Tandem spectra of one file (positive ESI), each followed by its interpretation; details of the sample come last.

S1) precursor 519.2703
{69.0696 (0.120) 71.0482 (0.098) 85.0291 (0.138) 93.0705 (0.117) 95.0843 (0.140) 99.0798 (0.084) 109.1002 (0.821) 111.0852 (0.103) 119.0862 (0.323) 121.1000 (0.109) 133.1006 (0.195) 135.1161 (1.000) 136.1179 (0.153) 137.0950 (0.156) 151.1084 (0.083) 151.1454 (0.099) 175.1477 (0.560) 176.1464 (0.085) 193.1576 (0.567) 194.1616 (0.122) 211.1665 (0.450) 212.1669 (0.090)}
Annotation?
Fragments with one fitting formula: 135.1161 C10H15+, 133.1006 C10H13+, 119.0862 C9H11+, 109.1002 C8H13+, 93.0705 C7H9+, 85.0291 C4H5O2+, 69.0696 C5H9+. No formula scored well. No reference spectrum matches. RT = 659 s

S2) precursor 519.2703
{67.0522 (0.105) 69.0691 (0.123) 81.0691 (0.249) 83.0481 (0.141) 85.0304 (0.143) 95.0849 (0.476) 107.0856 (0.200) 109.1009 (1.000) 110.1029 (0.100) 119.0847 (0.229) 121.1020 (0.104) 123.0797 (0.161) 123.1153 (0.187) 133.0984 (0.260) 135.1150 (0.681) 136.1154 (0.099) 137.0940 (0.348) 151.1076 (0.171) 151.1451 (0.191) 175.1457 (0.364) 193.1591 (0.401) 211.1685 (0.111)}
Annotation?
Fragments with one fitting formula: 119.0847 C9H11+, 109.1009 C8H13+, 107.0856 C8H11+, 95.0849 C7H11+, 81.0691 C6H9+, 69.0691 C5H9+. Ranked ion formulas (unconfirmed): C30H40NaO6+, score 0.09. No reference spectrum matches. RT = 660 s

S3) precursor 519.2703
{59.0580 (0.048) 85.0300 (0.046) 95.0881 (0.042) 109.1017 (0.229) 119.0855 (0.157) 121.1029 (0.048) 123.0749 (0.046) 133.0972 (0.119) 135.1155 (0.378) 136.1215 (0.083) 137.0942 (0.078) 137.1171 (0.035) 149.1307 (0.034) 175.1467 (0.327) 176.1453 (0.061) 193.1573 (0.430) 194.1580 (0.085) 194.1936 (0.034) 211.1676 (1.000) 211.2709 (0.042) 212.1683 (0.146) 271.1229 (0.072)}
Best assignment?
Fragments with one fitting formula: 119.0855 C9H11+, 109.1017 C8H13+. No formula scored well. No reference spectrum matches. RT = 661 s

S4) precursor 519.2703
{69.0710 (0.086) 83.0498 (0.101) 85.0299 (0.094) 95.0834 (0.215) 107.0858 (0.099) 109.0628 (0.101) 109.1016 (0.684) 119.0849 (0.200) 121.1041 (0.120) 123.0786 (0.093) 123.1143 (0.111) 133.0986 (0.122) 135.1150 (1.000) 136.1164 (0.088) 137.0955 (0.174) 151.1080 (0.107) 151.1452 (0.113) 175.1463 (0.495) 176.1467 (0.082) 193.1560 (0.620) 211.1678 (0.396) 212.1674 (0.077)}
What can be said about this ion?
Fragments with one fitting formula: 119.0849 C9H11+, 109.1016 C8H13+, 107.0858 C8H11+, 83.0498 C5H7O+. No formula scored well. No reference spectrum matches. RT = 661 s

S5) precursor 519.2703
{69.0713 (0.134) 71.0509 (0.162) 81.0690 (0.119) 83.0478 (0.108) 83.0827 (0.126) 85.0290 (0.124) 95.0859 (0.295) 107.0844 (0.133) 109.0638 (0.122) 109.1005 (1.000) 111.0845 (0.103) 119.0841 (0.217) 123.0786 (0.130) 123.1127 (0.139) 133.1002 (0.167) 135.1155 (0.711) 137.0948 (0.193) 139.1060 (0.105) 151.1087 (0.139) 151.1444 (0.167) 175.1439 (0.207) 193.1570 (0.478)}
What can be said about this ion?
Fragments with one fitting formula: 133.1002 C10H13+, 109.1005 C8H13+, 95.0859 C7H11+, 85.0290 C4H5O2+, 81.0690 C6H9+. No formula scored well. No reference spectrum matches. RT = 661 s

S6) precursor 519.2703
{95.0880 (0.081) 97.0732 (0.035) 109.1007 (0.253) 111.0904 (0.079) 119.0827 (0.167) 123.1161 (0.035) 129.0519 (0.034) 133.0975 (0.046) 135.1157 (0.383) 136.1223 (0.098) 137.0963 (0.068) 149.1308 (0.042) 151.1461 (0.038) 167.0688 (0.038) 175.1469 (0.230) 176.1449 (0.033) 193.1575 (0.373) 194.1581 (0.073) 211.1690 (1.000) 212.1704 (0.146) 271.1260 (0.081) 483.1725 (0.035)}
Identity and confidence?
Fragments with one fitting formula: 137.0963 C9H13O+, 135.1157 C10H15+, 109.1007 C8H13+. No formula scored well. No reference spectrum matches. RT = 662 s

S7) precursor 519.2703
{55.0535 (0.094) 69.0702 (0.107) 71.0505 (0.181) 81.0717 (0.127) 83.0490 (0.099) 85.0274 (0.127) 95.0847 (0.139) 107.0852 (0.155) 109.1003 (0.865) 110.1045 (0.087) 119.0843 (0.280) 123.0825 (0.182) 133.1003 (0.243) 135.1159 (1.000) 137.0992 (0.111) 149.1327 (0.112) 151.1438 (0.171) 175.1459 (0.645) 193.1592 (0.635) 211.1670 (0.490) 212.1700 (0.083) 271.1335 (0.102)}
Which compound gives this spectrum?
Fragments with one fitting formula: 149.1327 C11H17+, 135.1159 C10H15+, 133.1003 C10H13+, 109.1003 C8H13+, 107.0852 C8H11+, 95.0847 C7H11+, 69.0702 C5H9+, 55.0535 C4H7+. Ranked ion formulas (unconfirmed): C25H44O9P+, score 0.30; C32H39O6+, score 0.27. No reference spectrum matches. RT = 663 s

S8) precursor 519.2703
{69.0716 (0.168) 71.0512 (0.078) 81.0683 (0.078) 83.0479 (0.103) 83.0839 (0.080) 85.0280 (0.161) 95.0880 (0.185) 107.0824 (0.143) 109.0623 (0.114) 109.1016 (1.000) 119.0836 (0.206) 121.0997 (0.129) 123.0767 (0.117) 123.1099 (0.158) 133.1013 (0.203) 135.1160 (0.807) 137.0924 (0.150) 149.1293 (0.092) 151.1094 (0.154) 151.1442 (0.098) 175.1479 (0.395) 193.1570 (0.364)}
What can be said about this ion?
Fragments with one fitting formula: 135.1160 C10H15+, 133.1013 C10H13+, 109.1016 C8H13+, 85.0280 C4H5O2+, 83.0839 C6H11+. No formula scored well. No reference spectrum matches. RT = 663 s

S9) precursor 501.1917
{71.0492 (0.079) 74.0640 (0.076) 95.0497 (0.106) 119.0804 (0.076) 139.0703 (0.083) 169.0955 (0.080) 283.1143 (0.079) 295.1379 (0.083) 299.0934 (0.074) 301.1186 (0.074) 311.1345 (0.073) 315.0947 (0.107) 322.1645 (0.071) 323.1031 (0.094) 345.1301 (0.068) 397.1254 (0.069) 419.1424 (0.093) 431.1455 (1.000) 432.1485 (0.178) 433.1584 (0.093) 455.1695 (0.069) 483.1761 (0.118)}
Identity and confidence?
Fragments with one fitting formula: 119.0804 C4H11N2O2+, 95.0497 C6H7O+. No formula scored well. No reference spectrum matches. RT = 666 s

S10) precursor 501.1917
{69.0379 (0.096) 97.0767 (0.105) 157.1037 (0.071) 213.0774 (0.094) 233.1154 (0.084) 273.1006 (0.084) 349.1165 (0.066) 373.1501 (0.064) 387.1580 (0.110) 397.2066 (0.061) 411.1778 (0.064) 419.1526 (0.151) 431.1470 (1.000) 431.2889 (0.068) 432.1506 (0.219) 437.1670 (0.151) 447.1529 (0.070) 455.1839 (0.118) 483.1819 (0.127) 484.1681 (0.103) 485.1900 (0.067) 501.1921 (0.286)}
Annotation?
Mass differences fit H2O to 483.1819, CH2O2 to 455.1839. Fragments with one fitting formula: 97.0767 C5H9N2+. Ranked ion formulas (unconfirmed): C28H26FN4O4+, score 0.26; C21H34N4O6PS+, score 0.22; C22H33N2O9S+, score 0.17. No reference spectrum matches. RT = 667 s

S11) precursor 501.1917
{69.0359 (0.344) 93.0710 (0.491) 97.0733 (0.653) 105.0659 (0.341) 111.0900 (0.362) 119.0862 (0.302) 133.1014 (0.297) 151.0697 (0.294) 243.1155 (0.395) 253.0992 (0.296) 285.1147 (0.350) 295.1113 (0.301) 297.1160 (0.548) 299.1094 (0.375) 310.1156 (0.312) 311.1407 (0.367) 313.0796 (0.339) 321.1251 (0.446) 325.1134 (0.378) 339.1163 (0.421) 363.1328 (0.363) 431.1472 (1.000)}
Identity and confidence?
Fragments with one fitting formula: 133.1014 C10H13+, 119.0862 C9H11+. No formula scored well. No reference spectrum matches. RT = 668 s

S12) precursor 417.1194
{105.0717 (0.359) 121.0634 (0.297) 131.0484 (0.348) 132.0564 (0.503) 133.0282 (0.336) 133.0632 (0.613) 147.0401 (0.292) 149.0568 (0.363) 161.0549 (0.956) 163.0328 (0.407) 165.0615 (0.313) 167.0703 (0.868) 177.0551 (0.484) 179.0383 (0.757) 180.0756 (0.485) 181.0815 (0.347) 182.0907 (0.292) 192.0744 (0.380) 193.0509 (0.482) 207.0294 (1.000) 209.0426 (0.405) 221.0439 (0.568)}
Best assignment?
The ion is C21H21O9+. A better scan would help confirm this. RT = 672 s

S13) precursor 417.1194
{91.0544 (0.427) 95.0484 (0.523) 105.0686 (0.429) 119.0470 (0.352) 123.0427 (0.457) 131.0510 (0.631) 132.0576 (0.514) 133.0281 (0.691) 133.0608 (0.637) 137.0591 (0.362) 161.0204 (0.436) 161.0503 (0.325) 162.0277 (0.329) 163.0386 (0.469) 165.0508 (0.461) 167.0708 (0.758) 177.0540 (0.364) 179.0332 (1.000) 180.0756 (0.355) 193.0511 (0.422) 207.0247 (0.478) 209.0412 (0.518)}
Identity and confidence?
The ion is C21H21O9+. A better scan would help confirm this. RT = 672 s

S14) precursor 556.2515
{277.1207 (0.590)(C19H17O2+) 289.1361 (0.264) 291.1405 (0.844)(C13H23O7+) 321.1081 (0.261)(C20H17O4+) 335.1275 (0.470)(C21H19O4+) 381.1298 (0.644)(C22H21O6+) 397.1833 (0.489)(C20H29O8+) 415.1904 (0.313)(C27H27O4+) 425.1751 (0.793)(C28H25O4+) 426.1761 (0.295) 433.1995 (0.236)(C27H29O5+) 443.1834 (0.690)(C28H27O5+) 457.1967 (0.556)(C29H29O5+ (loss of CH9NO4)) 461.1854 (0.234) 475.2058 (0.268)(C29H31O6+ (loss of CH7NO3)) 485.1876 (0.251) 493.2156 (0.218) 503.1934 (0.432) 503.2416 (0.209) 521.2165 (1.000)(C30H33O8+ (loss of H2O + NH3)) 522.2147 (0.265) 556.2573 (0.265)(C30H38NO9+ precursor)}
Best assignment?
Ion formula probably C30H38NO9+. RT = 672 s

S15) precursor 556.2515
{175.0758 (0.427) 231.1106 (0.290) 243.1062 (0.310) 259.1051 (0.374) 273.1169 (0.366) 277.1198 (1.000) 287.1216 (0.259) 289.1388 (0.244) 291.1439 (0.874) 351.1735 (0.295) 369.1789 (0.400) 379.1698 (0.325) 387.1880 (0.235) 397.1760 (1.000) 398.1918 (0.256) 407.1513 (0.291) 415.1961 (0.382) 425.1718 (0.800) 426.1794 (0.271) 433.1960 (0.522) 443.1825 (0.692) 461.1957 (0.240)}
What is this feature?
No formula scored well. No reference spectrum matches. RT = 673 s

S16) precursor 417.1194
{132.0559 (0.111)(C9H8O+•) 133.0610 (0.108) 160.0482 (0.105) 161.0584 (0.518)(C10H9O2+) 167.0684 (0.297)(C9H11O3+) 177.0551 (0.136)(C10H9O3+) 179.0328 (0.105)(C9H7O4+) 179.0697 (0.166)(C10H11O3+) 180.0767 (0.311)(C10H12O3+•) 181.0818 (0.128) 182.0929 (0.140)(C10H14O3+•) 192.0764 (0.234)(C11H12O3+•) 193.0775 (0.131) 207.0277 (0.521)(C10H7O5+) 209.0587 (0.150)(C14H9O2+) 210.0846 (0.141) 221.0438 (0.414)(C11H9O5+) 233.0423 (0.206)(C12H9O5+) 245.0439 (0.103)(C13H9O5+) 263.0531 (0.415)(C13H11O6+) 367.0792 (0.163)(C20H15O7+ (loss of CH6O2)) 417.1165 (1.000)(C21H21O9+ precursor)}
What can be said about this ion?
Tentatively Clemiscosin D, COc1cc(C2Oc3c(c(OC)cc4ccc(=O)oc34)OC2CO)cc(OC)c1O or a related isomer (C21H20O9, [M+H]+). RT = 674 s.
Ranked candidates for C21H20O9 [M+H]+: Cleomiscosin C, COc1cc(C2Oc3c(OC)cc4ccc(=O)oc4c3OC2CO)cc(OC)c1O, p=14% | Clemiscosin D, COc1cc(C2Oc3c(c(OC)cc4ccc(=O)oc34)OC2CO)cc(OC)c1O, p=7% | Aleuritin, COc1cc(C2Oc3c(OC)cc4oc(=O)ccc4c3OC2CO)cc(OC)c1O, p=4% | other, p=75%

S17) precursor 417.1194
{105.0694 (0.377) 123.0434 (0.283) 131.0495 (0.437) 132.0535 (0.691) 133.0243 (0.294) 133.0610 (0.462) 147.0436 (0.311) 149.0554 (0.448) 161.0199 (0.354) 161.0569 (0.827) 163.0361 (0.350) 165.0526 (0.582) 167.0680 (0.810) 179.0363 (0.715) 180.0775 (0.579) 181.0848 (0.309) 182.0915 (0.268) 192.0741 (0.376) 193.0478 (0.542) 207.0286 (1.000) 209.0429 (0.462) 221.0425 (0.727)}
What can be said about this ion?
Tentatively Clemiscosin D, COc1cc(C2Oc3c(c(OC)cc4ccc(=O)oc34)OC2CO)cc(OC)c1O or a related isomer (C21H20O9, [M+H]+). RT = 675 s

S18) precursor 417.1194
{77.0374 (0.347)(C6H5+) 91.0551 (0.347) 95.0475 (0.427)(C6H7O+) 103.0538 (0.405)(C8H7+) 105.0686 (0.504)(C8H9+) 121.0632 (0.325)(C8H9O+) 123.0451 (0.661) 131.0484 (0.728)(C9H7O+) 132.0556 (0.621)(C9H8O+•) 133.0285 (0.543)(C8H5O2+) 133.0619 (0.654) 148.0112 (0.335) 149.0208 (0.318) 149.0572 (0.320) 161.0542 (0.351) 163.0369 (0.427)(C9H7O3+) 165.0561 (0.548) 167.0695 (0.640)(C9H11O3+) 177.0509 (0.346) 179.0327 (1.000)(C9H7O4+) 193.0466 (0.532) 207.0278 (0.454)(C10H7O5+)}
Annotation?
Tentatively Clemiscosin D, COc1cc(C2Oc3c(c(OC)cc4ccc(=O)oc34)OC2CO)cc(OC)c1O or a related isomer (C21H20O9, [M+H]+). A better scan would help confirm this. RT = 675 s.
Ranked candidates for C21H20O9 [M+H]+: Cleomiscosin C, COc1cc(C2Oc3c(OC)cc4ccc(=O)oc4c3OC2CO)cc(OC)c1O, p=13% | Clemiscosin D, COc1cc(C2Oc3c(c(OC)cc4ccc(=O)oc34)OC2CO)cc(OC)c1O, p=6% | Aleuritin, COc1cc(C2Oc3c(OC)cc4oc(=O)ccc4c3OC2CO)cc(OC)c1O, p=4% | other, p=77%

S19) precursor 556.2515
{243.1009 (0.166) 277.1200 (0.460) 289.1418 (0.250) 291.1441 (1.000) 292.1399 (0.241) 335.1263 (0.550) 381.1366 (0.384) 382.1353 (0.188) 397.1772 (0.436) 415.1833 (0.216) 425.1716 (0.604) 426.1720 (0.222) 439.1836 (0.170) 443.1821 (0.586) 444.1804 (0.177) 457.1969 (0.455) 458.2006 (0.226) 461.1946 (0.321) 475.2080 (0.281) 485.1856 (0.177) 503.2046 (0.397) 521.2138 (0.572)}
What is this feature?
Mass differences fit H2O + NH3 to 521.2138. No formula scored well. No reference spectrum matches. RT = 675 s

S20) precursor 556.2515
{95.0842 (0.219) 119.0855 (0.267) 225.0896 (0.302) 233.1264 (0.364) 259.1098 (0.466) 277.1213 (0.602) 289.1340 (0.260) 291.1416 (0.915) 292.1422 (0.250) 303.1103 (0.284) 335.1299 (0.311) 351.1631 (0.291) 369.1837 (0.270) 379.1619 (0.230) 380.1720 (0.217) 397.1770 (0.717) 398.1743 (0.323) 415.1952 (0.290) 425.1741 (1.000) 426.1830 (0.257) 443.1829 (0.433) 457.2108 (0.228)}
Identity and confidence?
Fragments with one fitting formula: 119.0855 C9H11+. No formula scored well. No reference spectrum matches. RT = 676 s

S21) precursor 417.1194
{133.0614 (0.154) 149.0568 (0.128) 161.0577 (0.485)(C10H9O2+) 165.0531 (0.123)(C9H9O3+) 167.0661 (0.179) 177.0527 (0.114)(C10H9O3+) 179.0327 (0.108)(C9H7O4+) 179.0657 (0.155) 180.0766 (0.378)(C10H12O3+•) 181.0822 (0.101) 182.0908 (0.110) 192.0771 (0.262)(C11H12O3+•) 193.0767 (0.144) 207.0272 (0.549)(C10H7O5+) 209.0465 (0.176) 210.0875 (0.140)(C11H14O4+•) 221.0430 (0.361)(C11H9O5+) 223.0585 (0.141)(C11H11O5+) 233.0421 (0.230)(C12H9O5+) 263.0535 (0.296)(C13H11O6+) 367.0776 (0.143)(C20H15O7+ (loss of CH6O2)) 417.1143 (1.000)(C21H21O9+ precursor)}
Best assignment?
Tentatively Clemiscosin D, COc1cc(C2Oc3c(c(OC)cc4ccc(=O)oc34)OC2CO)cc(OC)c1O or a related isomer (C21H20O9, [M+H]+). RT = 677 s.
Ranked candidates for C21H20O9 [M+H]+: Cleomiscosin C, COc1cc(C2Oc3c(OC)cc4ccc(=O)oc4c3OC2CO)cc(OC)c1O, p=14% | Clemiscosin D, COc1cc(C2Oc3c(c(OC)cc4ccc(=O)oc34)OC2CO)cc(OC)c1O, p=7% | Aleuritin, COc1cc(C2Oc3c(OC)cc4oc(=O)ccc4c3OC2CO)cc(OC)c1O, p=4% | other, p=75%

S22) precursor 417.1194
{95.0475 (0.245)(C6H7O+) 105.0706 (0.296)(C8H9+) 119.0490 (0.246)(C8H7O+) 131.0504 (0.347) 132.0549 (0.521) 133.0271 (0.402)(C8H5O2+) 133.0619 (0.538) 149.0596 (0.297)(C9H9O2+) 161.0208 (0.394) 161.0574 (0.884) 165.0549 (0.458)(C9H9O3+) 167.0689 (0.719)(C9H11O3+) 177.0517 (0.302) 179.0353 (0.496) 180.0762 (0.644)(C10H12O3+•) 181.0831 (0.251) 182.0919 (0.292)(C10H14O3+•) 192.0737 (0.329) 193.0515 (0.343) 207.0282 (1.000)(C10H7O5+) 209.0419 (0.376)(C10H9O5+) 221.0419 (0.612)(C11H9O5+)}
Annotation?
Tentatively Clemiscosin D, COc1cc(C2Oc3c(c(OC)cc4ccc(=O)oc34)OC2CO)cc(OC)c1O or a related isomer (C21H20O9, [M+H]+). RT = 677 s.
Ranked candidates for C21H20O9 [M+H]+: Cleomiscosin C, COc1cc(C2Oc3c(OC)cc4ccc(=O)oc4c3OC2CO)cc(OC)c1O, p=14% | Clemiscosin D, COc1cc(C2Oc3c(c(OC)cc4ccc(=O)oc34)OC2CO)cc(OC)c1O, p=7% | Aleuritin, COc1cc(C2Oc3c(OC)cc4oc(=O)ccc4c3OC2CO)cc(OC)c1O, p=4% | other, p=75%

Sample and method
Sample origin: Sarcandra hainanensis
Mass spectrometer: 6520B Q-TOF LC/MS
Study design: UPLC-MS/MS profiling of a Sarcandra hainanensis plant extract to discover lindenane sesquiterpenoids. Runs differ only by the precursor m/z range acquired; there is no comparison between experimental groups.
Material: plant extract
Dataset: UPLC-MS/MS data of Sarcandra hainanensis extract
